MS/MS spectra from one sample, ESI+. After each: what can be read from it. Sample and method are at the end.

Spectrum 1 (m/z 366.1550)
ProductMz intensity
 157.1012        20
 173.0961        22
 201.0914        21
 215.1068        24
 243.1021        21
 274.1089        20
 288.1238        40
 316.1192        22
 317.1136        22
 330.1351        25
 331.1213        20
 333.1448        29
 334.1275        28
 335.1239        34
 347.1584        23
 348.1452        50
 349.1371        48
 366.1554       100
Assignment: Ion C18H24NO7+, likely [M+H]+ of C18H23NO7; structure open. (p = 0.82). tR 273 s.
Assigned peaks: 157.1012: C12H13+; 173.0961: C12H13O+; 201.0914: C13H13O2+; 215.1068: C14H15O2+; 243.1021: C15H15O3+; 274.1089: C15H16NO4+ (C3H8O3 lost); 288.1238: C16H18NO4+ (C2H6O3 lost); 316.1192: C17H18NO5+ (CH6O2 lost); 330.1351: C18H20NO5+ (2 H2O lost); 348.1452: C18H22NO6+ (H2O lost); 366.1554: C18H24NO7+ (precursor)

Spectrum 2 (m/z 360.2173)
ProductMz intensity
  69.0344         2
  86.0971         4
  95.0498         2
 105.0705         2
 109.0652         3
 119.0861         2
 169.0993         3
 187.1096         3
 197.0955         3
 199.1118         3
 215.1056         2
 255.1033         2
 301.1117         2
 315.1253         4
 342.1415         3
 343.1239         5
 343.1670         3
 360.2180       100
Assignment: Best ion formula, uncertain: C21H30NO4+. This scan alone may not settle the call. (p = 0.77). tR 274 s.
Assigned peaks: 69.0344: C4H5O+; 86.0971: C5H12N+; 95.0498: C6H7O+; 105.0705: C8H9+; 109.0652: C7H9O+; 119.0861: C9H11+; 199.1118: C14H15O+; 360.2180: C21H30NO4+ (precursor)

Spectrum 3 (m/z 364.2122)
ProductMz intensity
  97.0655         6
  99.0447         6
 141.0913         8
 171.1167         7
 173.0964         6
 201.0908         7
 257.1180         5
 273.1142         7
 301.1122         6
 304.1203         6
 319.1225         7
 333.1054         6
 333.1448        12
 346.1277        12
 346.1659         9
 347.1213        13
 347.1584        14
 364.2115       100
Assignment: The ion is C20H30NO5+. tR 275 s.

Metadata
Listed for the study as a whole: Synechococcus, environmental samples
Instrument: Q Exactive
Method: Pos mode, MS2
Material: marine DOM
Study: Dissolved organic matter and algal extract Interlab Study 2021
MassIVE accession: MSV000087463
